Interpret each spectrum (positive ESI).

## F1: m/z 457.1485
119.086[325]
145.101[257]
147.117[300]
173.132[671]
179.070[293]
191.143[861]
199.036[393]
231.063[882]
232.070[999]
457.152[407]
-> Ion C22H26NaO9+, likely [M+Na]+ of C22H26O9; structure open. A better scan would help confirm this. Confidence 0.78. Elutes at 229 s.
Chance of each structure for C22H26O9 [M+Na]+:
  COc1cc(C(=O)C(CO)Oc2c(OC)cc(C=CCO)cc2OC)cc(OC)c1O (in silico): 0.10
  COc1cc(C(O)C(CO)Oc2c(OC)cc(C=CCO)cc2OC)cc2c1OCO2 (in silico): 0.04
  none of these: 0.86
Peak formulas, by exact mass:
  m/z 119.086 C9H11+
  m/z 145.101 C11H13+
  m/z 147.117 C11H15+
  m/z 173.132 C13H17+
  m/z 179.070 C10H11O3+
  m/z 191.143 C13H19O+
  m/z 199.036 C10H8NaO3+
  m/z 231.063 C11H12NaO4+
  m/z 232.070 C11H13NaO4+•
  m/z 457.152 C22H26NaO9+ (precursor)

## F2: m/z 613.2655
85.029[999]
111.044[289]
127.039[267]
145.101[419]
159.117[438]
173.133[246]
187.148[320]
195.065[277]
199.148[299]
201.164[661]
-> Small ions: 173.133 C13H17+, 159.117 C12H15+, 145.101 C11H13+, 127.039 C6H7O3+, 111.044 C6H7O2+, 85.029 C4H5O2+. Ranked ion formulas (unconfirmed): C33H41O11+ (95% of fragment height). Elutes at 229 s.

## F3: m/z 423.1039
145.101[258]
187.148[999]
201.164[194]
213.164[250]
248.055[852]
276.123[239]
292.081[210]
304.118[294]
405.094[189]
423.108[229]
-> Composition C21H20NaO8+; not identified further. A better scan would help confirm this. Elutes at 229 s.

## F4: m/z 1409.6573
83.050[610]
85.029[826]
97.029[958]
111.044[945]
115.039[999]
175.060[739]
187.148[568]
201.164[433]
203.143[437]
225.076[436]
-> Small ions: 115.039 C5H7O3+, 111.044 C6H7O2+, 97.029 C5H5O2+, 85.029 C4H5O2+, 83.050 C5H7O+. Elutes at 231 s.

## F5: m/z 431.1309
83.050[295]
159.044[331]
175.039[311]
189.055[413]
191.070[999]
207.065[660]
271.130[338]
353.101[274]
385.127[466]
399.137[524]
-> Likely calcium adduct ion: CaC16H27N2O9+. Confidence 0.72. Elutes at 237 s.

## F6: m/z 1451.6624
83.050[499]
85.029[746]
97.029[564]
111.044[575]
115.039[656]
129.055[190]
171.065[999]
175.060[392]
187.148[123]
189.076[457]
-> Small ions: 129.055 C6H9O3+, 115.039 C5H7O3+, 111.044 C6H7O2+, 97.029 C5H5O2+, 85.029 C4H5O2+, 83.050 C5H7O+. Elutes at 239 s.

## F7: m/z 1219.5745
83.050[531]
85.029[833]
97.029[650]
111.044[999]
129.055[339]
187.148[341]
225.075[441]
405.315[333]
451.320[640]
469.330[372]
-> Tentatively CC1OC(OC2C(OC(=O)C34CCC(C)(C)CC3C3=CCC5C6(C)CC(O)C(OC7OC(CO)C(O)C(OC8OC(CO)C(O)C(O)C8O)C7O)C(C)(C(=O)O)C6CCC5(C)C3(C)CC4)OCC(O)C2O)C(O)C(O)C1OC1OCC(O)C(O)C1O or a related isomer (C58H92O28, [M+H-H2O]+). Class: Prenol lipids. Confidence 0.51. Elutes at 239 s.
Peak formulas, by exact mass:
  m/z 83.050 C5H7O+
  m/z 85.029 C4H5O2+
  m/z 97.029 C5H5O2+
  m/z 111.044 C6H7O2+
  m/z 129.055 C6H9O3+
  m/z 187.148 C14H19+
  m/z 225.075 C11H13O5+
  m/z 405.315 C29H41O+

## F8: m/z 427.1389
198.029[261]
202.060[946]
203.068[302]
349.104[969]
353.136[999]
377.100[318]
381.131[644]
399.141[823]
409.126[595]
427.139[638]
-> Reads as metal adduct ion. Confidence 0.52. Elutes at 241 s.

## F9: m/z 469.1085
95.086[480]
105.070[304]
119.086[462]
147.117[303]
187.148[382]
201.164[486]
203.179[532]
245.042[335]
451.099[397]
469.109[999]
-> Tentative composition C22H22NaO10+. This ion alone may not settle the call. Confidence 0.70. Elutes at 243 s.
Peak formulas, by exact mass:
  m/z 95.086 C7H11+
  m/z 105.070 C8H9+
  m/z 119.086 C9H11+
  m/z 147.117 C11H15+
  m/z 187.148 C14H19+
  m/z 245.042 C11H10NaO5+
  m/z 469.109 C22H22NaO10+ (precursor)

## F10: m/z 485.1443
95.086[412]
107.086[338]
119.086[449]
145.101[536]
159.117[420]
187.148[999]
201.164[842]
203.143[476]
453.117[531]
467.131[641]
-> Small ions: 159.117 C12H15+, 145.101 C11H13+, 119.086 C9H11+, 107.086 C8H11+, 95.086 C7H11+. Elutes at 243 s.

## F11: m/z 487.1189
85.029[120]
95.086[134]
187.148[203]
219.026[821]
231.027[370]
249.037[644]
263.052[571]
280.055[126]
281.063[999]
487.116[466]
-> Small ions: 95.086 C7H11+, 85.029 C4H5O2+. Ranked ion formulas (unconfirmed): C26H24NaO6S+ (100% of fragment height). Elutes at 244 s.

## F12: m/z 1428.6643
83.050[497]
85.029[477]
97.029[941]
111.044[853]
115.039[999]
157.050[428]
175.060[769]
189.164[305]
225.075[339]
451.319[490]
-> Small ions: 157.050 C7H9O4+, 115.039 C5H7O3+, 111.044 C6H7O2+, 97.029 C5H5O2+, 85.029 C4H5O2+, 83.050 C5H7O+. Elutes at 244 s.

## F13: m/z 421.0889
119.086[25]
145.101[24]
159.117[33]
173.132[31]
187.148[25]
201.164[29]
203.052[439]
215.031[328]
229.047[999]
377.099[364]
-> Ion C21H18NaO8+, likely [M+Na]+ of C21H18O8; structure open. This ion alone may not settle the call. Confidence 0.80. Elutes at 245 s.
Peak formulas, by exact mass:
  m/z 215.031 C10H8NaO4+
  m/z 229.047 C11H10NaO4+
  m/z 377.099 C20H18NaO6+ loss of CO2

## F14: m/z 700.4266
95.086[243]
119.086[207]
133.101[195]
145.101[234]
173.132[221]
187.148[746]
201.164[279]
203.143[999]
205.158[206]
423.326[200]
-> Likely CC1(C)CCC2(C(=O)OC3OC(CO)C(O)C(O)C3O)CCC3(C)C(=CCC4C5(C)CC(O)C(O)C(CO)(CO)C5CCC43C)C2C1O or a close isomer (C36H58O12, [M+NH4]+). Confidence 0.71. Elutes at 246 s.
Peak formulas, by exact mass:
  m/z 95.086 C7H11+
  m/z 119.086 C9H11+
  m/z 133.101 C10H13+
  m/z 145.101 C11H13+
  m/z 173.132 C13H17+
  m/z 187.148 C14H19+
  m/z 201.164 C15H21+
  m/z 203.143 C14H19O+
  m/z 205.158 C14H21O+

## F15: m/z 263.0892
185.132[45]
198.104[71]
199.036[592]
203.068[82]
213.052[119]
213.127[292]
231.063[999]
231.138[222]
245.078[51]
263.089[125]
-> Precursor loses CH4O to 231.063. Ranked ion formulas (unconfirmed): C12H16NaO5+ (50% of fragment height). Elutes at 246 s.

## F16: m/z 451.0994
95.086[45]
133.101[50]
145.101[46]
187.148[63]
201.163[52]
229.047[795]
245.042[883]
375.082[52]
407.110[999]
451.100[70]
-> Ion C22H20NaO9+, likely [M+Na]+ of C22H20O9; structure open. Confidence 0.90. Elutes at 249 s.
Peak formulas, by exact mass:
  m/z 95.086 C7H11+
  m/z 133.101 C10H13+
  m/z 145.101 C11H13+
  m/z 229.047 C11H10NaO4+
  m/z 245.042 C11H10NaO5+
  m/z 407.110 C21H20NaO7+ loss of CO2
  m/z 451.100 C22H20NaO9+ (precursor)

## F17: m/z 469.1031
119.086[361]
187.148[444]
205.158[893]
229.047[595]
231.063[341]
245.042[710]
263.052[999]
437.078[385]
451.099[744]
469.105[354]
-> Precursor loses CH4O to 437.078. Small ions: 119.086 C9H11+. Elutes at 249 s.

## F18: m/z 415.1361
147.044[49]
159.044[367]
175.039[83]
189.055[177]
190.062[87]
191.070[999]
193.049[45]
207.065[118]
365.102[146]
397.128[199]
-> Ion C20H24NaO8+, likely [M+Na]+ of C20H24O8; structure open. This ion alone may not settle the call. Confidence 0.80. Elutes at 250 s.
Peak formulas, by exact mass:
  m/z 147.044 C9H7O2+
  m/z 159.044 C10H7O2+
  m/z 175.039 C10H7O3+
  m/z 189.055 C11H9O3+
  m/z 191.070 C11H11O3+
  m/z 193.049 C10H9O4+
  m/z 207.065 C11H11O4+

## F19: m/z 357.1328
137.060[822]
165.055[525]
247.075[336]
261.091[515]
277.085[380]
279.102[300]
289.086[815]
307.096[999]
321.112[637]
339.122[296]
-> Tentatively Balanophonin, COc1cc(C2Oc3c(OC)cc(C=CC=O)cc3C2CO)ccc1O or a related isomer (C20H20O6, [M+H]+). Confidence 0.51. Elutes at 250 s.
Chance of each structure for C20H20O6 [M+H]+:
  Balanophonin, COc1cc(C2Oc3c(OC)cc(C=CC=O)cc3C2CO)ccc1O: 0.39
  COc1cc2c(cc1O)-c1c(OC)cc(C=CC=O)cc1C(CO)C2O: 0.04
  none of these: 0.57
Peak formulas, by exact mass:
  m/z 137.060 C8H9O2+
  m/z 165.055 C9H9O3+
  m/z 247.075 C17H11O2+
  m/z 261.091 C18H13O2+ loss of C2H8O4
  m/z 277.085 C18H13O3+ loss of C2H8O3
  m/z 279.102 C18H15O3+ loss of C2H6O3
  m/z 289.086 C19H13O3+ loss of CH8O3
  m/z 307.096 C19H15O4+ loss of CH6O2
  m/z 321.112 C20H17O4+ loss of 2 H2O
  m/z 339.122 C20H19O5+ loss of H2O

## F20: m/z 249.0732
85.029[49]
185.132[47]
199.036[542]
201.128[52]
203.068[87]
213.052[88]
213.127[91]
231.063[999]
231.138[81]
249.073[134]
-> [M+Na]+ of C11H14O5; best candidate, uncertain: Genipin, COC(=O)C1=COC(O)C2C(CO)=CCC12. Class: Prenol lipids. Confidence 0.56. Elutes at 251 s.
Chance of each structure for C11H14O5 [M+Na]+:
  Genipin, COC(=O)C1=COC(O)C2C(CO)=CCC12: 0.56
  COC(=O)C1=C2CCC(C)=C2C(O)OC1O: 0.07
  none of these: 0.37
Peak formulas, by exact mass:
  m/z 85.029 C4H5O2+
  m/z 203.068 C10H12NaO3+ loss of CH2O2
  m/z 231.063 C11H12NaO4+ loss of H2O
  m/z 249.073 C11H14NaO5+ (precursor)

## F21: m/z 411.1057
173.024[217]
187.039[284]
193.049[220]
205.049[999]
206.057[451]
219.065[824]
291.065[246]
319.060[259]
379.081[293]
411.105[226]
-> Tentative composition C22H19O8+. Confidence 0.50. Elutes at 254 s.
Peak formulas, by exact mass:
  m/z 187.039 C11H7O3+
  m/z 193.049 C10H9O4+
  m/z 205.049 C11H9O4+
  m/z 206.057 C11H10O4+•
  m/z 219.065 C12H11O4+
  m/z 291.065 C18H11O4+
  m/z 319.060 C19H11O5+ loss of C3H8O3
  m/z 379.081 C21H15O7+ loss of CH4O
  m/z 411.105 C22H19O8+ (precursor)

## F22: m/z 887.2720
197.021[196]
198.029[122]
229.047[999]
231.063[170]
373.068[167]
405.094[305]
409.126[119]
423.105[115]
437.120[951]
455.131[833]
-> Tentative composition C44H48NaO18+. Confidence 0.70. Elutes at 255 s.
Peak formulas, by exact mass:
  m/z 197.021 C10H6NaO3+
  m/z 198.029 C10H7NaO3+•
  m/z 229.047 C11H10NaO4+
  m/z 231.063 C11H12NaO4+
  m/z 373.068 C20H14NaO6+
  m/z 405.094 C21H18NaO7+
  m/z 409.126 C21H22NaO7+
  m/z 423.105 C21H20NaO8+
  m/z 437.120 C22H22NaO8+
  m/z 455.131 C22H24NaO9+

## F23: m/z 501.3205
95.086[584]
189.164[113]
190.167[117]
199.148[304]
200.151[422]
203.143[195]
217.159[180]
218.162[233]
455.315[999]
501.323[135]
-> Ion C30H45O6+, likely [M+H]+ of C30H44O6; structure open. Confidence 0.77. Elutes at 259 s.
Peak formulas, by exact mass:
  m/z 95.086 C7H11+
  m/z 189.164 C14H21+
  m/z 199.148 C15H19+
  m/z 203.143 C14H19O+
  m/z 217.159 C15H21O+
  m/z 455.315 C29H43O4+ loss of CH2O2
  m/z 501.323 C30H45O6+ (precursor)

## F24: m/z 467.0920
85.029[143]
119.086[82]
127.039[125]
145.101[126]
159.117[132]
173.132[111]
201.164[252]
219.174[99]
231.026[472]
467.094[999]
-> Small ions: 173.132 C13H17+, 159.117 C12H15+, 145.101 C11H13+, 127.039 C6H7O3+, 119.086 C9H11+, 85.029 C4H5O2+. Ranked ion formulas (unconfirmed): C15H25NaO13P+ (96% of fragment height). Elutes at 261 s.

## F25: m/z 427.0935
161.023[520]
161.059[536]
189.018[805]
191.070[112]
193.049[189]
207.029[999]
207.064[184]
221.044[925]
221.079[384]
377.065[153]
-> Likely calcium adduct ion: CaC14H27O10S+. Confidence 0.64. Elutes at 264 s.

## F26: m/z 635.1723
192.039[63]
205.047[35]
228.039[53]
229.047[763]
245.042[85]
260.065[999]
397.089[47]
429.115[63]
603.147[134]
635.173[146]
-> Tentative composition C31H32NaO13+. Confidence 0.66. Elutes at 267 s.
Peak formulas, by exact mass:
  m/z 229.047 C11H10NaO4+
  m/z 245.042 C11H10NaO5+
  m/z 260.065 C12H13NaO5+•
  m/z 397.089 C19H18NaO8+
  m/z 429.115 C20H22NaO9+
  m/z 603.147 C30H28NaO12+ loss of CH4O
  m/z 635.173 C31H32NaO13+ (precursor)

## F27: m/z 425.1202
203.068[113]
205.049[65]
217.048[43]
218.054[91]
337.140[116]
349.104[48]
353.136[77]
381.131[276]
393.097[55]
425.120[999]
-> Tentative composition C21H22NaO8+. Confidence 0.59. Elutes at 267 s.
Peak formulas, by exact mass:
  m/z 203.068 C10H12NaO3+
  m/z 205.049 C11H9O4+
  m/z 217.048 C10H10NaO4+
  m/z 218.054 C10H11NaO4+•
  m/z 337.140 C19H22NaO4+ loss of C2O4
  m/z 349.104 C19H18NaO5+ loss of C2H4O3
  m/z 353.136 C19H22NaO5+ loss of C2O3
  m/z 381.131 C20H22NaO6+ loss of CO2
  m/z 425.120 C21H22NaO8+ (precursor)

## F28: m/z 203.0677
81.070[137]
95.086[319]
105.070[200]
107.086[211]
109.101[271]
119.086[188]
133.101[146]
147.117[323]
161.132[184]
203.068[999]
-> Composition C10H12NaO3+; not identified further. Elutes at 267 s.

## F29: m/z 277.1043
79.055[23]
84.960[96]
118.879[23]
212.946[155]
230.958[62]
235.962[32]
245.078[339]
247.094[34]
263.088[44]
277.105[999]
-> Ion C13H18NaO5+, likely [M+Na]+ of C13H18O5; structure open. Elutes at 267 s.

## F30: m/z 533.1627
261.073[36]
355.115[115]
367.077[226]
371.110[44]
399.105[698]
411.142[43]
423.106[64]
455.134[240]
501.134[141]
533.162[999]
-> Tentative composition C24H30NaO12+. Confidence 0.79. Elutes at 268 s.
Peak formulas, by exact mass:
  m/z 261.073 C12H14NaO5+
  m/z 355.115 C18H20NaO6+
  m/z 371.110 C18H20NaO7+
  m/z 399.105 C19H20NaO8+
  m/z 411.142 C21H24NaO7+
  m/z 455.134 C24H23O9+ loss of H7NaO3
  m/z 533.162 C24H30NaO12+ (precursor)

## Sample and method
Organism or sample type: Stachytarpheta cayennensis
Mass spectrometer: Q Exactive
This injection: material: plant; latitude and longitude as deposited: 21.62 N, 158.02 W; method: C18 reverse phase, positive mode, Q Exactive; extract: methanol-water (4:1)
Project: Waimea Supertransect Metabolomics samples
